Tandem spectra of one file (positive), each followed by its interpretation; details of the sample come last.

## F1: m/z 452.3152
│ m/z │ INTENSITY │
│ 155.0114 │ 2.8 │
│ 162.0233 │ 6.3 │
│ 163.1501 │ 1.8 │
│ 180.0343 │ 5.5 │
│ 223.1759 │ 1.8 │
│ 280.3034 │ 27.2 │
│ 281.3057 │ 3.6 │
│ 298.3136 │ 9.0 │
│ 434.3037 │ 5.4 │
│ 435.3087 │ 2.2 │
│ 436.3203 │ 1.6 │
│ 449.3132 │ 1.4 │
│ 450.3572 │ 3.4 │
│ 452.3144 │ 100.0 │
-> C22H47NO6P+; most likely C22H46NO6P as [M+H]+. No structure assigned. Retention time: 8.2 min.
Peaks: 452.3144 precursor | 434.3037 C22H45NO5P+ (loss of H2O) | 298.3136 C19H40NO+ | 280.3034 C19H38N+ | 163.1501 C12H19+ | 155.0114 C3H8O5P+

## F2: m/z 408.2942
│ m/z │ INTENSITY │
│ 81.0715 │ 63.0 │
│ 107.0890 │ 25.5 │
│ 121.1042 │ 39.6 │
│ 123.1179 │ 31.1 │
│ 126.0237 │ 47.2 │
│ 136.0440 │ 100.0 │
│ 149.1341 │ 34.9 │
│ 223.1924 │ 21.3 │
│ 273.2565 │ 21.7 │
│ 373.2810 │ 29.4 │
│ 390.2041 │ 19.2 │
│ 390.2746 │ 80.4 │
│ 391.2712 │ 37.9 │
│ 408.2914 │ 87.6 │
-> C24H42NO2S+; most likely C24H41NO2S as [M+H]+. No structure assigned. Class: Prenol lipids. This scan alone may not settle the call. Retention time: 8.2 min.
Peaks: 408.2914 precursor | 391.2712 C24H39O2S+ (loss of NH3) | 273.2565 C20H33+ | 149.1341 C11H17+ | 136.0440 C4H10NO2S+ | 123.1179 C9H15+ | 81.0715 C6H9+
Possible structures for C24H41NO2S [M+H]+ (probability): COC(=O)C(N)CSCC=C(C)CCC=C(C)CCC=C(C)CCC=C(C)C, p=0.26 | COC(=O)C(CS)NCC=C(C)CCC=C(C)CCC=C(C)CCC=C(C)C, p=0.04 | COC(=O)C(N)CSC(C=C(C)CCC=C(C)C)CC=C(C)CCC=C(C)C, p=0.03 | other, p=0.67

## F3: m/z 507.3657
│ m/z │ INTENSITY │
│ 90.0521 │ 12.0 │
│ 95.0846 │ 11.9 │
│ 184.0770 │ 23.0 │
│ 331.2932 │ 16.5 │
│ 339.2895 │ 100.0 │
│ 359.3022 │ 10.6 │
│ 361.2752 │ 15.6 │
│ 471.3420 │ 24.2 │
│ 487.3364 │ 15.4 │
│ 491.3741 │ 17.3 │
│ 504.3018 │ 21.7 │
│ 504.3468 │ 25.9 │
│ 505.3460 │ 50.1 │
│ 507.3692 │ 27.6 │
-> Best ion formula, uncertain: C30H51O6+. This scan alone may not settle the call. Retention time: 8.2 min.

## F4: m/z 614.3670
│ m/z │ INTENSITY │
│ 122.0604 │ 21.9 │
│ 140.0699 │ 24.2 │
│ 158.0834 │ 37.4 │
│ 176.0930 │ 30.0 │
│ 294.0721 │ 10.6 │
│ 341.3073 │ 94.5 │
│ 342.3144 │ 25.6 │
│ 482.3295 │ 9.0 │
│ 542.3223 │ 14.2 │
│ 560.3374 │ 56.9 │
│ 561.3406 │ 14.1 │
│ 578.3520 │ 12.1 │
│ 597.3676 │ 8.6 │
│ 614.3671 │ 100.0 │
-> Mass differences fit 2 H2O to 578.3520, 3 H2O to 560.3374. Retention time: 8.2 min.

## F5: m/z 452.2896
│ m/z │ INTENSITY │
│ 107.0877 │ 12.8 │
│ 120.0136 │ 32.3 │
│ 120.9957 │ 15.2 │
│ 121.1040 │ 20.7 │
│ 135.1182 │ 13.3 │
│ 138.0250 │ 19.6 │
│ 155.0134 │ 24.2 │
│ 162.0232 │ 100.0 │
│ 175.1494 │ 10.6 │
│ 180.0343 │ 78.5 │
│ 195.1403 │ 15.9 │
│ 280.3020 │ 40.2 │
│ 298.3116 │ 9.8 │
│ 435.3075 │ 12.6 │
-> Best ion formula, uncertain: C25H42NO4S+. This scan alone may not settle the call. Retention time: 8.1 min.
Peaks: 280.3020 C19H38N+ | 195.1403 C12H19O2+ | 180.0343 C5H10NO4S+ | 175.1494 C13H19+ | 162.0232 C5H8NO3S+ | 135.1182 C10H15+ | 120.9957 C3H5O3S+ | 120.0136 C3H6NO2S+ | 107.0877 C8H11+
Possible structures for C25H41NO4S [M+H]+ (probability): CC(=O)NC(CS(=O)CC=C(C)CCC=C(C)CCC=C(C)CCC=C(C)C)C(=O)O, p=0.17 | other, p=0.83

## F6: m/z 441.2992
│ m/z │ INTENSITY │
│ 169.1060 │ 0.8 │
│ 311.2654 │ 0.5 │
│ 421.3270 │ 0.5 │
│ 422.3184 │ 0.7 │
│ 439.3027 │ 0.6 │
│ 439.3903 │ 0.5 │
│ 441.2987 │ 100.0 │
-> Ion formula C26H42NaO4+; adduct and structure open. This ion alone may not settle the call. Retention time: 8.1 min.

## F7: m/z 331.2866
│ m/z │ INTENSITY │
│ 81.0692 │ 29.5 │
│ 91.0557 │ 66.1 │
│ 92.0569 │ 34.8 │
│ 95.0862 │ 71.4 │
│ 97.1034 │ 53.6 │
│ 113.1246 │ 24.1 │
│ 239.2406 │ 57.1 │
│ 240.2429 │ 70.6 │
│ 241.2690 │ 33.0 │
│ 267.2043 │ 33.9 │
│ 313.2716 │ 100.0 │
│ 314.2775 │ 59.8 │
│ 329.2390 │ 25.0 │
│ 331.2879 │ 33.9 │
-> Ion formula C19H39O4+; adduct and structure open. This scan alone may not settle the call. Retention time: 8.2 min.

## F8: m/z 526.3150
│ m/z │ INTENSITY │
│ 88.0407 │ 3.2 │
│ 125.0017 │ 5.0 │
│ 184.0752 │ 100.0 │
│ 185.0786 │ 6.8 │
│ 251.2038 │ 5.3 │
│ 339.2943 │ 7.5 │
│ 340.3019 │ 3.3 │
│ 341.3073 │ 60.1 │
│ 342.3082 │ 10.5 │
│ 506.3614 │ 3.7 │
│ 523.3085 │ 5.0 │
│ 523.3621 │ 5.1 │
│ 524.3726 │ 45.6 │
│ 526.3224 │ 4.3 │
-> Probably LPS 18:0, C24H48NO9P, as [M+H]+. Retention time: 8.2 min.
Peaks: 526.3224 precursor | 341.3073 C21H41O3+ | 339.2943 C21H39O3+ | 251.2038 C16H27O2+ | 125.0017 C2H6O4P+

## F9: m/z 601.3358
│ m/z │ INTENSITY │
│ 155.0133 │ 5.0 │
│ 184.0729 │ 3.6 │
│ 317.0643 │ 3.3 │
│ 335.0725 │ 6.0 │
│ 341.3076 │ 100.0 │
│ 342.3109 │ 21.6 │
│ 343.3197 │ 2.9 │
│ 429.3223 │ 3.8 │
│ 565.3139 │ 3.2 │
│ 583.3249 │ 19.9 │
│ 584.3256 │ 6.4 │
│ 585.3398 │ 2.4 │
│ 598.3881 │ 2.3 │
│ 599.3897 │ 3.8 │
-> Probably LPI 18:0, C27H53O12P, as [M+H]+. Retention time: 8.2 min.
Peaks: 583.3249 C27H52O11P+ (loss of H2O) | 341.3076 C21H41O3+ | 335.0725 C9H20O11P+

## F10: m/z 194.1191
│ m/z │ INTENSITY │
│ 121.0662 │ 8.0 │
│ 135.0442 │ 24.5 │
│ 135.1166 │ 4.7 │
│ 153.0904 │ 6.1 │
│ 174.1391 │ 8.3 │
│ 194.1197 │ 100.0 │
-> Best ion formula, uncertain: C11H16NO2+. Retention time: 8.2 min.
Peaks: 194.1197 precursor | 153.0904 C9H13O2+ (loss of C2H3N) | 135.1166 C10H15+ (loss of CHNO2) | 135.0442 C8H7O2+ (loss of C3H9N) | 121.0662 C8H9O+ (loss of C3H7NO)

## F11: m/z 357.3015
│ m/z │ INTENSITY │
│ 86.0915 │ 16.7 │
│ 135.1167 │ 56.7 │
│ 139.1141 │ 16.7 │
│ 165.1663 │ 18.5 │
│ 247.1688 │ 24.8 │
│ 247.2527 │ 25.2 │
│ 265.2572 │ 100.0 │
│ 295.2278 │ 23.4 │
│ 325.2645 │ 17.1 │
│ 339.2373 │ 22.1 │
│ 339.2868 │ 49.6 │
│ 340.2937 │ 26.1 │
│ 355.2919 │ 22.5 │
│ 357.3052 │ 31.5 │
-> Best ion formula, uncertain: C21H41O4+. Retention time: 8.3 min.

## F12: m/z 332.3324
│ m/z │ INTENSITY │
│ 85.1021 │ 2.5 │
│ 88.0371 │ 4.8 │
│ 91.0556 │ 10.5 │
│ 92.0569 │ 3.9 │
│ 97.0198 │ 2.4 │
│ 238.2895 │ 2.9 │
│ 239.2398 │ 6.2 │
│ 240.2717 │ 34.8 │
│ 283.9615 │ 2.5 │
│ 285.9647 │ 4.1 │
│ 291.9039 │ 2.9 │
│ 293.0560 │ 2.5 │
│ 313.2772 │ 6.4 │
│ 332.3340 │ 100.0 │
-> Tentatively Benzyl-dimethyl-tetradecylammonium, CCCCCCCCCCCCCC[N+](C)(C)Cc1ccccc1 or a related isomer (C23H42N, [M]+). Class: Benzene and substituted derivatives. Retention time: 8.3 min.
Peaks: 332.3340 precursor | 240.2717 C16H34N+ (loss of C7H8) | 91.0556 C7H7+ | 85.1021 C6H13+
Possible structures (probability): Benzyl-dimethyl-tetradecylammonium, CCCCCCCCCCCCCC[N+](C)(C)Cc1ccccc1 as [M]+, p=0.56 | N-benzylhexadecan-1-amine, CCCCCCCCCCCCCCCCNCc1ccccc1 as [M+H]+, p=0.07 | Piptamine(antibiotic), CCCCCCCCCCCCCCCN(C)Cc1ccccc1 as [M+H]+, p=0.05 | other, p=0.32

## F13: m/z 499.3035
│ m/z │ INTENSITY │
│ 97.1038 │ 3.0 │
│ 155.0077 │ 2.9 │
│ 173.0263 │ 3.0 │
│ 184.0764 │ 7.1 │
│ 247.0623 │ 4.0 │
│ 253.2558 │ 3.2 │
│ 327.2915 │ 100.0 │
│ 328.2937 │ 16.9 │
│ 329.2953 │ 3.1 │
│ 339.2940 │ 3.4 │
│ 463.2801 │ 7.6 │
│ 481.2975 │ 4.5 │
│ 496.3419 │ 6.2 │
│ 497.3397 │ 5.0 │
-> Tentatively the lipid LPG 17:0 (C23H47O9P, [M+H]+). Retention time: 8.3 min.
Peaks: 481.2975 C23H46O8P+ (loss of H2O) | 463.2801 C23H44O7P+ (loss of 2 H2O) | 327.2915 C20H39O3+

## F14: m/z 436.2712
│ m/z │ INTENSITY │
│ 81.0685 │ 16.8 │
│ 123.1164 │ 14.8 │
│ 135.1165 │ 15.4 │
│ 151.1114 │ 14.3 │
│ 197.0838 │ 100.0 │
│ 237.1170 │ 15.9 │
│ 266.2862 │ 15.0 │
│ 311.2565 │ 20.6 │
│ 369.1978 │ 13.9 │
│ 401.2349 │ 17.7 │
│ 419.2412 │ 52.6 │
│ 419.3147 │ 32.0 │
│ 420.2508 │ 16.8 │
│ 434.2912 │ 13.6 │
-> Best ion formula, uncertain: C24H38NO6+. Retention time: 8.0 min.
Peaks: 419.2412 C24H35O6+ (loss of NH3) | 401.2349 C24H33O5+ (loss of H2O + NH3) | 311.2565 C19H35O3+ | 197.0838 C10H13O4+ | 151.1114 C10H15O+ | 135.1165 C10H15+ | 123.1164 C9H15+ | 81.0685 C6H9+

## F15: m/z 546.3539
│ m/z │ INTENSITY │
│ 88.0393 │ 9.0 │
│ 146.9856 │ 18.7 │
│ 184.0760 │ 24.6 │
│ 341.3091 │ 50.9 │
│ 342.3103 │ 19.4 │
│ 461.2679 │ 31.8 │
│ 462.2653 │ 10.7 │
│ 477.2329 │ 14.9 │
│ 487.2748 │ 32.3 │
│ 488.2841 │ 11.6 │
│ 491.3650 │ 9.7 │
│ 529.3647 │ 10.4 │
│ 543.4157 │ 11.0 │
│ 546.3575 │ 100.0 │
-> Tentatively the lipid LPC 18:0 or its isomer PC O-18:0 (C26H54NO7P, [M+Na]+). Retention time: 8.3 min.
Peaks: 546.3575 precursor | 462.2653 C20H42NNaO7P+ (loss of C6H12) | 461.2679 C21H43NaO7P+ (loss of C5H11N) | 341.3091 C21H41O3+ | 146.9856 C4H4O4P+ | 88.0393 C3H6NO2+

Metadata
Organism or sample type: Mus musculus
Acquired on: maXis
Health: NASH, HCC, CD8KO
Antibiotics: none
Time: 11 months
Method: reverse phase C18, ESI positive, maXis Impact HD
Extract: ethanol-water (9:1)
Treatment: high-fat diet
Strain: C57Bl/6
Genotype: Cd8a knockout
Material: feces
Project: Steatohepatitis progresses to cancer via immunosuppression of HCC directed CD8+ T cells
Tags: Steatohepatitis, cancer, immunosuppression, NASH, NAFLD, HCC
